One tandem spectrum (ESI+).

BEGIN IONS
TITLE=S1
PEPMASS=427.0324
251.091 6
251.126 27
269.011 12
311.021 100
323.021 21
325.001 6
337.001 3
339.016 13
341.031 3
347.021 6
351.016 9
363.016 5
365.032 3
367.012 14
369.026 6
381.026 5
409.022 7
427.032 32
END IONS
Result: Neutral losses: C2H4O2 to 367.012. No confident formula. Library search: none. Energy setting: 15.

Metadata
Source given for the study: Homo sapiens
Study: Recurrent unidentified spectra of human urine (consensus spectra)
